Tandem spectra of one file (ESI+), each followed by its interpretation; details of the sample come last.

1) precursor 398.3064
strong (>30%): 398.3056 [precursor]
medium (5-30%): 108.0445 [C6H6NO+]
weak (<5%): 95.0860 [C7H11+] 109.0472 109.1011 [C8H13+] 119.0855 [C9H11+] 133.1014 [C10H13+] 135.1167 [C10H15+] 150.0910 [C9H12NO+] 174.0910 [C11H12NO+] 190.1229 [C12H16NO+] 191.1791 380.2952 [C26H38NO+] 396.3257
Call: Likely formula C26H39NO2 ([M+H]+, ion C26H40NO2+). Elutes at 8.0 min.

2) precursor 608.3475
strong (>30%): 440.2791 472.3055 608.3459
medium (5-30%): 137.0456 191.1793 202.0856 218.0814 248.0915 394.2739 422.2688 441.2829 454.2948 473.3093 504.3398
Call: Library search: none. No formula scored well. Elutes at 8.2 min.

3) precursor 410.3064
strong (>30%): 350.2842 [C25H36N+] 410.3048 [precursor]
medium (5-30%): 94.0651 [C6H8N+] 95.0861 [C7H11+] 106.0650 [C7H8N+] 108.0806 [C7H10N+] 109.1012 [C8H13+] 120.0810 [C8H10N+] 146.0961 [C10H12N+] 160.1113 [C11H14N+] 191.1794 212.1426 [C15H18N+] 226.1588 [C16H20N+] 351.2878
Call: Likely formula C27H39NO2 ([M+H]+, ion C27H40NO2+). Elutes at 7.8 min.
Chance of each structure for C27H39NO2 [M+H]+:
- CC(=O)OC1CC2C3(C)CCCC(C)(C)C3CCC2(C)C2C=Cc3c[nH]cc3C12C (in silico), p=14%
- not listed, p=86%

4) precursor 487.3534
strong (>30%): 440.3166 [C28H42NO3+] 456.3113 [C28H42NO4+] 457.3151
medium (5-30%): 95.0856 [C7H11+] 166.0498 [C8H8NO3+] 191.1796 196.0605 [C9H10NO4+] 365.2480 441.3198 458.2914 472.3078 484.3429 485.3413
weak (<5%): 468.3093
Call: Ion formula probably C29H47N2O4+. Elutes at 8.1 min.

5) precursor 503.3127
strong (>30%): 376.2636 [C26H34NO+] 422.2691 [C27H36NO3+] 503.3121 [precursor]
medium (5-30%): 377.2671 404.2589 [C27H34NO2+] 423.2725
weak (<5%): 131.1293 346.2534 [C25H32N+] 405.2613 424.2760 482.3943 485.3026 500.3352 501.3351
Call: Ion formula probably C28H43N2O6+. Elutes at 8.5 min.

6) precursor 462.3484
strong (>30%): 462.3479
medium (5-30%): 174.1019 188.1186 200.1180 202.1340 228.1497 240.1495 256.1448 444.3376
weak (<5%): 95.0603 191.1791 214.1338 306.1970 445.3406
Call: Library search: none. Ranked ion formulas (unconfirmed): C30H44N3O+, score 0.75. Top candidate: [M+H]+ of C30H43N3O. If C30H44N3O+: assigned ions: 444.3376 C30H42N3+, 256.1448 C15H18N3O+, 240.1495 C15H18N3+, 228.1497 C14H18N3+, 214.1338 C13H16N3+, 202.1340 C12H16N3+, 200.1180 C12H14N3+, 188.1186 C11H14N3+, 174.1019 C10H12N3+, 95.0603 C5H7N2+. Neutral losses: H2O to 444.3376. Elutes at 7.0 min.

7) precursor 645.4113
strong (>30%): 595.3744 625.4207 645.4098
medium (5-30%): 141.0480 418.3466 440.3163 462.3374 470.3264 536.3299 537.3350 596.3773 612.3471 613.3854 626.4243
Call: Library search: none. No formula scored well. Neutral losses: CH4O to 613.3854. Elutes at 8.7 min.

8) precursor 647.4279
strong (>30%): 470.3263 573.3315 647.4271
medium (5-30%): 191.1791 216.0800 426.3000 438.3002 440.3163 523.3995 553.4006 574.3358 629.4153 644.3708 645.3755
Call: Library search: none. Ranked ion formulas (unconfirmed): C36H59N2O8+, score 0.21. Neutral losses: H2O to 629.4153. Elutes at 8.3 min.

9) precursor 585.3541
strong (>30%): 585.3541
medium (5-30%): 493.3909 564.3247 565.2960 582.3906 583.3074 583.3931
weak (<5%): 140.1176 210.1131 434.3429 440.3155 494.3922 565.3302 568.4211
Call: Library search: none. No formula scored well. Fragments with one fitting formula: 140.1176 C7H14N3+. Elutes at 7.5 min.

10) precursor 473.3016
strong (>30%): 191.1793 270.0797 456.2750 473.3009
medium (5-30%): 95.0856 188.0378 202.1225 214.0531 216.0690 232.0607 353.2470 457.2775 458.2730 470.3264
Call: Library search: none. No formula scored well. Neutral losses: NH3 to 456.2750. Fragments with one fitting formula: 95.0856 C7H11+. Elutes at 7.5 min.

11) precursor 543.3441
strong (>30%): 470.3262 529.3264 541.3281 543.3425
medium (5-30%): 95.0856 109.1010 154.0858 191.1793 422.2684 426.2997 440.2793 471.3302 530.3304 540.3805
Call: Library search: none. Ranked ion formulas (unconfirmed): C31H47N2O6+, score 0.51. Top candidate: [M+H]+ of C31H46N2O6. If C31H47N2O6+: assigned ions: 529.3264 C30H45N2O6+, 470.3262 C29H44NO4+, 440.2793 C27H38NO4+, 426.2997 C27H40NO3+, 422.2684 C27H36NO3+, 154.0858 C8H12NO2+, 109.1010 C8H13+, 95.0856 C7H11+. Elutes at 7.8 min.

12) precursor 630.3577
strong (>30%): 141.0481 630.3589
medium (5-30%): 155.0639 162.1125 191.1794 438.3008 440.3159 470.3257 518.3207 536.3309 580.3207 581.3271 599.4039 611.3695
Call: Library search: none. No formula scored well. Fragments with one fitting formula: 162.1125 C7H16NO3+. Elutes at 8.4 min.

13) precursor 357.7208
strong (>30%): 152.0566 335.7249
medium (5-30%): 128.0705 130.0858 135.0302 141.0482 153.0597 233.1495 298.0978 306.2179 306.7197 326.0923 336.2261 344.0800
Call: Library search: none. No formula scored well. Fragments with one fitting formula: 128.0705 C6H10NO2+. Elutes at 7.4 min.

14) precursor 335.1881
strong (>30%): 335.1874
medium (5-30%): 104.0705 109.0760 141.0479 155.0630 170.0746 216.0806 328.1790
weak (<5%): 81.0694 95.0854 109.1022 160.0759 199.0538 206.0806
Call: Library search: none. No formula scored well. Fragments with one fitting formula: 109.0760 C6H9N2+, 104.0705 C4H10NO2+, 95.0854 C7H11+, 81.0694 C6H9+. Elutes at 7.1 min.

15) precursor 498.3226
strong (>30%): 498.3213 [precursor]
medium (5-30%): 191.1793 210.0760 [C10H12NO4+] 236.0914 [C12H14NO4+] 238.1071 [C12H16NO4+] 250.1063 [C13H16NO4+] 278.1385 [C15H20NO4+] 292.1178 [C15H18NO5+] 342.1697 [C20H24NO4+] 480.3115 [C30H42NO4+]
weak (<5%): 95.0856 [C7H11+] 224.0917 [C11H14NO4+] 264.1227 [C14H18NO4+] 276.1216 [C15H18NO4+]
Call: Ion formula probably C30H44NO5+. Elutes at 7.6 min.

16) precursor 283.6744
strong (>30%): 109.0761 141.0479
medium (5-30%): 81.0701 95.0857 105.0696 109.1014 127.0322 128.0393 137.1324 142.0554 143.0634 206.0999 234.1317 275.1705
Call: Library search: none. No formula scored well. Fragments with one fitting formula: 81.0701 C6H9+. Elutes at 7.0 min.

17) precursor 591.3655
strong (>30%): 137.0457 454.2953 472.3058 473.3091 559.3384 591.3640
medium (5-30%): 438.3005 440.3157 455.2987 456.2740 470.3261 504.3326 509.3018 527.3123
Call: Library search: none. No formula scored well. Neutral losses: CH4O to 559.3384. Elutes at 8.4 min.

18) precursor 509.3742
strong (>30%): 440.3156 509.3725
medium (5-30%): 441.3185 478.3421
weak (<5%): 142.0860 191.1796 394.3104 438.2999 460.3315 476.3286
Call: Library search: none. Ranked ion formulas (unconfirmed): C32H49N2O3+, score 0.59. Top candidate: [M+H]+ of C32H48N2O3. If C32H49N2O3+: main product ions: 440.3156 C28H42NO3+, 438.2999 C28H40NO3+. Elutes at 8.2 min.

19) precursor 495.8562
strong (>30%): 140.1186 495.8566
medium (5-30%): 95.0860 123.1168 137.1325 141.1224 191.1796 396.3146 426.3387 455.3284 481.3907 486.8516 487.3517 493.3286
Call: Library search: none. No formula scored well. Fragments with one fitting formula: 137.1325 C10H17+, 123.1168 C9H15+, 95.0860 C7H11+. Elutes at 8.5 min.

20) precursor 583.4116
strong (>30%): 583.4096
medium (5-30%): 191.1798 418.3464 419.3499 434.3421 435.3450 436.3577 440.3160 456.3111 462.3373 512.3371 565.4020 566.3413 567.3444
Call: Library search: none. No formula scored well. Neutral losses: H2O to 565.4020. Elutes at 8.0 min.

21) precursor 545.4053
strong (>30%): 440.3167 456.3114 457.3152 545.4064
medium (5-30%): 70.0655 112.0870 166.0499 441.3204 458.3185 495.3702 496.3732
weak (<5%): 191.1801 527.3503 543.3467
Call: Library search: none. Ranked ion formulas (unconfirmed): C31H53N4O4+, score 0.40. Fragments with one fitting formula: 70.0655 C4H8N+. Elutes at 8.1 min.

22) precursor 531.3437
strong (>30%): 456.3107 [C28H42NO4+] 457.3141
medium (5-30%): 166.0498 [C8H8NO3+] 232.0967 [C13H14NO3+] 438.3002 [C28H40NO3+] 440.3159 [C28H42NO3+] 454.2952 [C28H40NO4+]
weak (<5%): 208.0968 441.3195 455.2990 455.3340 458.3175 513.3322 [C30H45N2O5+] 529.3286
Call: Ion formula probably C30H47N2O6+. Elutes at 8.0 min.

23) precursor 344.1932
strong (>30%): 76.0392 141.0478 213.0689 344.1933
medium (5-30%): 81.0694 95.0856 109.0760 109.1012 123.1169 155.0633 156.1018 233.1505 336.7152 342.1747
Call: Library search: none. No formula scored well. Fragments with one fitting formula: 156.1018 C8H14NO2+, 123.1169 C9H15+, 109.1012 C8H13+, 109.0760 C6H9N2+, 95.0856 C7H11+, 81.0694 C6H9+, 76.0392 C2H6NO2+. Elutes at 6.9 min.

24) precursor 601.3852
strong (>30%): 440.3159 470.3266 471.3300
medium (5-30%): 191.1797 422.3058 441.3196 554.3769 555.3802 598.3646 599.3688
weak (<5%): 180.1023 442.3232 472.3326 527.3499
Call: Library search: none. No formula scored well. Elutes at 8.4 min.

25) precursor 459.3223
strong (>30%): 396.2902 [C26H38NO2+] 442.2949 [C27H40NO4+] 459.3213 [precursor]
medium (5-30%): 136.0759 [C8H10NO+] 166.0495 [C8H8NO3+] 182.0808 [C9H12NO3+] 191.1792 368.2947 [C25H38NO+] 397.2936 424.2858 [C27H38NO3+] 430.2950 [C26H40NO4+] 443.2985 456.3119 457.3104
Call: Likely formula C27H39NO4 ([M+NH4]+, ion C27H43N2O4+). Elutes at 7.3 min.

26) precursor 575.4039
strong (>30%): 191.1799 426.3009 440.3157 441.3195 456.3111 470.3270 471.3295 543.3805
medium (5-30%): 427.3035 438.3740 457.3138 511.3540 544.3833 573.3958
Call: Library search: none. Ranked ion formulas (unconfirmed): C33H55N2O6+, score 0.29. Elutes at 8.4 min.

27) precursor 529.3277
strong (>30%): 529.3271 [precursor]
medium (5-30%): 154.0863 [C8H12NO2+] 426.3000 [C27H40NO3+]
weak (<5%): 95.0856 [C7H11+] 114.0550 [C5H8NO2+] 166.0859 [C9H12NO2+] 191.1794 220.0969 [C12H14NO3+] 292.2274 [C18H30NO2+] 408.2901 [C27H38NO2+] 422.2691 [C27H36NO3+] 427.3038 483.3221 [C29H43N2O4+] 527.3465
Call: Likely formula C30H44N2O6 ([M+H]+, ion C30H45N2O6+). A better scan would help confirm this. Elutes at 7.8 min.

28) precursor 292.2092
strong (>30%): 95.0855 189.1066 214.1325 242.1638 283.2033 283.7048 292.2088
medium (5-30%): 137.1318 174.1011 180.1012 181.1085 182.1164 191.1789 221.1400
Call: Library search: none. No formula scored well. Fragments with one fitting formula: 137.1318 C10H17+, 95.0855 C7H11+. Elutes at 7.2 min.

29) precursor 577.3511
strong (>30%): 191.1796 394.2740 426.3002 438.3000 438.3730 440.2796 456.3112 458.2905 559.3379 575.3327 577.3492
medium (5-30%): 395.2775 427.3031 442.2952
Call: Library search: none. No formula scored well. Neutral losses: H2O to 559.3379. Elutes at 7.9 min.

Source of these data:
Source: Hyrtios (sponge)
Study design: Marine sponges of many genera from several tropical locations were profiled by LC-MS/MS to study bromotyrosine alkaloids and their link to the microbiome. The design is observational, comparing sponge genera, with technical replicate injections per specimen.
Setting: Solomon Islands
Material: frozen sponge tissue
Method: C18 reversed phase, positive ESI, Bruker ImpactII Qq-TOF
Extract: dichloromethane-methanol (1:1)
Dataset: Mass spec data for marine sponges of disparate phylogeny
Keywords: Marine sponge, Natural products
MassIVE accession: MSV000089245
